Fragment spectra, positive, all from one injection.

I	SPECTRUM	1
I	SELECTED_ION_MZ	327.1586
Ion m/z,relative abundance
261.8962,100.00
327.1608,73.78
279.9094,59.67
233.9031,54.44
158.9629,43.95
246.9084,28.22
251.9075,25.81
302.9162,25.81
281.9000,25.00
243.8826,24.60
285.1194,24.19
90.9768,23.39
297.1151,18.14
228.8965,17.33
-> Tentative composition C20H23O4+. A better scan would help confirm this. Some main peaks are unassigned, so the spectrum may be mixed. It comes off at 13.2 min.

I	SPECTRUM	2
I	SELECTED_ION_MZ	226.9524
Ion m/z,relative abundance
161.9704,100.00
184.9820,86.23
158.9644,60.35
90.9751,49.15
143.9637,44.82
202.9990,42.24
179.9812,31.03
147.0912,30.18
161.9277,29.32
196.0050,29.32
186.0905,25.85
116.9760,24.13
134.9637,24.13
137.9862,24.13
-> Likely inorganic or metal-containing ion. A better scan would help confirm this. Estimated probability 0.77. It comes off at 13.3 min.

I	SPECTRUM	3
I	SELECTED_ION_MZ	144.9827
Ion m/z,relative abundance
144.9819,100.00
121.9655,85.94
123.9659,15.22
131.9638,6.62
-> Likely inorganic or metal-containing ion. Estimated probability 0.80. It comes off at 13.4 min.

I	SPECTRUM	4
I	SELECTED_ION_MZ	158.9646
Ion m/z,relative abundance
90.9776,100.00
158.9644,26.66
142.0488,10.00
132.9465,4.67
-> Probably not a sample metabolite as such: salt cluster ion, C2H2O4Na3+. A better scan would help confirm this. Estimated probability 0.95. It comes off at 13.5 min.

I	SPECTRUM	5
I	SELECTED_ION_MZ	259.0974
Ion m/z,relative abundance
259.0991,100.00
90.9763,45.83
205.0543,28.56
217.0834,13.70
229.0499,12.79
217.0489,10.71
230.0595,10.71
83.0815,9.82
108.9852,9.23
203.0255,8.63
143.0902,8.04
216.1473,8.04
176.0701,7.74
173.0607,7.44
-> Neutral losses: C3H6 to 217.0489. It comes off at 13.6 min.

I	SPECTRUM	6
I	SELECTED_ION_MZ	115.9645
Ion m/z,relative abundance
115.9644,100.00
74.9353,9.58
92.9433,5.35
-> Likely inorganic or metal-containing ion. A better scan would help confirm this. Estimated probability 0.74. It comes off at 13.6 min.

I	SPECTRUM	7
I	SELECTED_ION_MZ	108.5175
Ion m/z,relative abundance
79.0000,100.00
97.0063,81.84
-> Likely inorganic or metal-containing ion. A better scan would help confirm this. Estimated probability 0.65. It comes off at 13.6 min.

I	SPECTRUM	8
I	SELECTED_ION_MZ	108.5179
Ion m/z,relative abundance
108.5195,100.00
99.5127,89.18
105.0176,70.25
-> Likely inorganic or metal-containing ion. A better scan would help confirm this. Estimated probability 0.55. It comes off at 13.7 min.

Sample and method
Sample origin: Citrus sinensis
Mass spectrometer: maXis 4G
Preparation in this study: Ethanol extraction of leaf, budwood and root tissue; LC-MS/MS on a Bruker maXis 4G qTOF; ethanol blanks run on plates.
This injection: setting: orchard grove; material: Leaf; genotype: rootstock Swingle; disease rating: 3; strain: Hamlin scion; extract: ethanol
Project: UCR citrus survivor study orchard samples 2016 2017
